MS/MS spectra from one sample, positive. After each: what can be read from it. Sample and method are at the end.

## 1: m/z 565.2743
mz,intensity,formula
70.0652,78,C4H8N+
83.0606,8,C4H7N2+
84.0445,10,C4H6NO+
84.0808,26,C5H10N+
86.0965,16,C5H12N+
98.0602,5,C5H8NO+
110.0714,100,C5H8N3+
126.0550,4,C6H8NO2+
129.1024,24,C6H13N2O+
156.0770,6,C6H10N3O2+
208.1083,5,C10H14N3O2+
226.1187,5,C10H16N3O3+
244.1289,6,C10H18N3O4+
269.1618,7,C12H21N4O3+
396.2236,10,C18H30N5O5+
434.1810,9,
556.3163,6,
565.2696,40,precursor
Ion formula probably C24H37N8O8+. Confidence 0.54. Retention 207 s.

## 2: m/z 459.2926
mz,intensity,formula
70.0651,33,C4H8N+
74.0600,9,C3H8NO+
83.0603,8,C4H7N2+
84.0444,22,C4H6NO+
84.0808,100,C5H10N+
101.0710,10,C4H9N2O+
113.0708,12,C5H9N2O+
115.0867,15,C5H11N2O+
129.1022,46,C6H13N2O+
140.0706,12,C7H10NO2+
159.0764,21,C6H11N2O3+
197.1281,8,C10H17N2O2+
230.1136,21,C9H16N3O4+
238.1180,8,C11H16N3O3+
239.1502,8,
424.1816,10,
442.1915,10,
459.2928,49,precursor
Likely formula C20H38N6O6 ([M+H]+, ion C20H39N6O6+). This scan alone may not settle the call. Confidence 0.84. Retention 70 s.
Chance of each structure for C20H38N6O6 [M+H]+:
- CC(C)CC(NC(=O)C(CCC(N)=O)NC(=O)C(N)CCCCN)C(=O)NC(C)C(=O)O (in silico), p=0.09
- CCC(C)C(NC(=O)C(CCC(N)=O)NC(=O)C(N)CCCCN)C(=O)NC(C)C(=O)O (in silico), p=0.03
- none of these, p=0.88

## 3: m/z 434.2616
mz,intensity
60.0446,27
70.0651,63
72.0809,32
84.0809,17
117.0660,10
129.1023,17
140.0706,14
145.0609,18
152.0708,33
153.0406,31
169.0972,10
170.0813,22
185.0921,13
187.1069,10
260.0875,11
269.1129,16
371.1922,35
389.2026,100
Ranked ion formulas (unconfirmed): C18H36N5O7+, score 0.19. Neutral losses: C2H7N to 389.2026. Fragments with one fitting formula: 170.0813 C8H12NO3+, 169.0972 C8H13N2O2+, 152.0708 C8H10NO2+, 145.0609 C5H9N2O3+, 140.0706 C7H10NO2+, 129.1023 C6H13N2O+, 117.0660 C4H9N2O2+, 84.0809 C5H10N+, 72.0809 C4H10N+, 70.0651 C4H8N+, 60.0446 C2H6NO+. Retention 83 s.

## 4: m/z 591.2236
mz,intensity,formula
56.0498,33,C3H6N+
70.0652,54,C4H8N+
84.0444,71,C4H6NO+
86.0963,21,C5H12N+
91.0543,18,C7H7+
101.0708,16,C4H9N2O+
102.0550,19,C4H8NO2+
110.0713,32,C5H8N3+
129.0658,21,C5H9N2O2+
136.0757,100,C8H10NO+
159.0918,19,C10H11N2+
165.0547,18,
182.0810,24,C9H12NO3+
222.0864,22,
239.1132,17,
240.0974,22,C10H14N3O4+
352.1326,22,
387.1327,47,
Likely formula C26H34N6O8S ([M+H]+, ion C26H35N6O8S+). Confidence 0.85. Retention 232 s.
Chance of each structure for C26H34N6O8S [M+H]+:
- CS(=O)CCC(NC(=O)C(CCC(N)=O)NC(=O)C1CCC(=O)N1)C(=O)NC(Cc1c[nH]c2ccccc12)C(=O)O (in silico), p=0.17
- none of these, p=0.83

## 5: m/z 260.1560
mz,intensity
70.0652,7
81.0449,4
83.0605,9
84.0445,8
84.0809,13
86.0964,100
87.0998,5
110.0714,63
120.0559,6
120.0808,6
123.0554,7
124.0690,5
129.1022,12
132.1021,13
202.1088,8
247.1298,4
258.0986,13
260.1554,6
Fragments with one fitting formula: 110.0714 C5H8N3+, 83.0605 C4H7N2+. Retention 196 s.

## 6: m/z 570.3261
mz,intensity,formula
56.0498,15,
60.0446,9,
61.0109,6,
70.0652,62,
72.0808,10,
84.0444,14,
84.0808,100,
86.0964,27,
88.0392,6,
102.0550,15,
104.0530,12,
120.0809,7,
129.1023,75,
213.0874,7,
215.1391,28,
226.1183,8,
356.1929,11,C14H30NO9+
570.3246,7,precursor
Ion formula probably C29H48NO10+. The call may need more than this one scan. Confidence 0.57. Retention 212 s.

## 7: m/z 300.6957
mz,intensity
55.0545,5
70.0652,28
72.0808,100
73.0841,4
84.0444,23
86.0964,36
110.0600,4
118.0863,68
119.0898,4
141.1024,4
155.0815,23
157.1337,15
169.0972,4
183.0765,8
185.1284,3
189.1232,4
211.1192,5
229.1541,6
Fragments with one fitting formula: 86.0964 C5H12N+, 84.0444 C4H6NO+, 72.0808 C4H10N+, 70.0652 C4H8N+, 55.0545 C4H7+. Retention 198 s.

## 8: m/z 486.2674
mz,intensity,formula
70.0652,100,C4H8N+
84.0441,10,C4H6NO+
84.0810,8,C5H10N+
113.0709,15,C5H9N2O+
115.0869,12,C5H11N2O+
116.0706,67,C5H10NO2+
129.1025,9,C6H13N2O+
173.0920,68,C7H13N2O3+
226.1171,7,
242.3062,6,
245.1143,8,
252.0968,9,
269.1251,26,C11H17N4O4+
326.1426,11,C8H20N7O7+
340.7847,6,
424.1828,27,
441.2080,22,C18H29N6O7+ loss of C2H7N
486.2607,8,
Ion formula probably C20H36N7O7+. This ion alone may not settle the call. Confidence 0.67. Retention 157 s.

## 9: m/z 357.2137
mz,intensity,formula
70.0652,100,C4H8N+
72.0808,4,
84.0809,6,C5H10N+
86.0965,14,C5H12N+
127.0869,4,
143.1175,4,
183.1491,3,
187.1077,37,C8H15N2O3+
229.1543,27,C11H21N2O3+
Tentatively CCC(C)C(NC(=O)C1CCCN1C(=O)CNC(=O)C(C)N)C(=O)O or a related isomer (C16H28N4O5, [M+H]+). Likely class: Polypeptides. Confidence 0.52. Retention 208 s.
Chance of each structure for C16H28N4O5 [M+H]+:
- CCC(C)C(NC(=O)C1CCCN1C(=O)CNC(=O)C(C)N)C(=O)O, p=0.24
- CC(C)CC(NC(=O)C1CCCN1C(=O)CNC(=O)C(C)N)C(=O)O (in silico), p=0.03
- none of these, p=0.73

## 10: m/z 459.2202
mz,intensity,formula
70.0652,41,C4H8N+
74.0600,9,C3H8NO+
84.0444,28,C4H6NO+
84.0808,100,C5H10N+
86.0965,15,C5H12N+
113.0710,13,C5H9N2O+
115.0867,18,C5H11N2O+
129.1022,45,C6H13N2O+
140.0707,12,C7H10NO2+
159.0768,21,C6H11N2O3+
196.1449,6,C10H18N3O+
205.0967,10,C11H13N2O2+
230.1138,21,C9H16N3O4+
238.1187,11,C11H16N3O3+
240.1343,11,C11H18N3O3+
266.1133,8,C12H16N3O4+
424.1803,10,
442.1914,11,C18H28N5O8+ loss of NH3
Likely formula C18H30N6O8 ([M+H]+, ion C18H31N6O8+). Confidence 0.89. Retention 69 s.
Chance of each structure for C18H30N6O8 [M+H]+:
- CC(NC(=O)C(NC(=O)C1CCC(=O)N1)C(C)O)C(=O)NC(CCCNC(N)=O)C(=O)O (in silico), p=0.19
- none of these, p=0.81

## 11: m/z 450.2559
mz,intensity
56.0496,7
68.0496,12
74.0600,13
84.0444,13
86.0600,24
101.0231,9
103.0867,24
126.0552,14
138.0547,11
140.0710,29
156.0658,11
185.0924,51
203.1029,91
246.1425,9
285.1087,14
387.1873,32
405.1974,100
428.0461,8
Ranked ion formulas (unconfirmed): C18H36N5O8+, score 0.13. Neutral losses: C2H7N to 405.1974. Fragments with one fitting formula: 156.0658 C7H10NO3+, 140.0710 C7H10NO2+, 126.0552 C6H8NO2+, 103.0867 C4H11N2O+, 101.0231 C4H5O3+, 86.0600 C4H8NO+, 84.0444 C4H6NO+, 74.0600 C3H8NO+, 68.0496 C4H6N+, 56.0496 C3H6N+. Retention 149 s.

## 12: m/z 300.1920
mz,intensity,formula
70.0652,100,C4H8N+
86.0964,23,C5H12N+
183.1493,5,C10H19N2O+
187.1077,77,C8H15N2O3+
211.1443,7,C11H19N2O2+ loss of C3H7NO2
300.1920,18,precursor
Likely formula C14H25N3O4 ([M+H]+, ion C14H26N3O4+). Likely class: Carboxylic acids and derivatives. Confidence 1.00. Retention 179 s.
Chance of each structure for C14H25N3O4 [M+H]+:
- Ile-Pro-Ala, CCC(C)C(N)C(=O)N1CCCC1C(=O)NC(C)C(=O)O, p=0.16
- Leu-Pro-Ala, CC(C)CC(N)C(=O)N1CCCC1C(=O)NC(C)C(=O)O, p=0.11
- none of these, p=0.73

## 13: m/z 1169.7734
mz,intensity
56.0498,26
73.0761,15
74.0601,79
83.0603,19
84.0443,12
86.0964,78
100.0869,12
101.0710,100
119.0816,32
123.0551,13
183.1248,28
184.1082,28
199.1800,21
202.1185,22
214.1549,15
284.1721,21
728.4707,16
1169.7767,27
Fragments with one fitting formula: 119.0816 C4H11N2O2+, 101.0710 C4H9N2O+, 100.0869 C4H10N3+, 86.0964 C5H12N+, 84.0443 C4H6NO+, 83.0603 C4H7N2+, 74.0601 C3H8NO+, 73.0761 C3H9N2+, 56.0498 C3H6N+. Retention 227 s.

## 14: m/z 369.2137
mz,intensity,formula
70.0652,9,C4H8N+
84.0808,43,C5H10N+
86.0964,19,C5H12N+
103.0543,11,C8H7+
120.0808,100,C8H10N+
121.0842,6,
129.1023,39,C6H13N2O+
132.1019,4,C6H14NO2+
136.0760,3,
216.1345,4,
369.2130,15,precursor
Ion formula probably C17H29N4O5+. This ion alone may not settle the call. Confidence 0.60. Retention 192 s.

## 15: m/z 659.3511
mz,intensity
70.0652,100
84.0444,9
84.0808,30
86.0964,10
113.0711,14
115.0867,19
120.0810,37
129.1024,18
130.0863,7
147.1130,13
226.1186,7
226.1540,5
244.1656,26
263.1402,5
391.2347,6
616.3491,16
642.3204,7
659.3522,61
Fragments with one fitting formula: 147.1130 C6H15N2O2+, 130.0863 C6H12NO2+, 129.1024 C6H13N2O+, 120.0810 C8H10N+, 115.0867 C5H11N2O+, 113.0711 C5H9N2O+, 86.0964 C5H12N+, 84.0808 C5H10N+, 84.0444 C4H6NO+, 70.0652 C4H8N+. Retention 217 s.

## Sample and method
Species: Homo sapiens
Instrument: Q Exactive
Treatment: before Trikafta
Clinical group: cystic fibrosis
Study: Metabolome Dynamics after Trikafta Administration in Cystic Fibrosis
Tags: Cystic fibrosis, TRIKAFTA
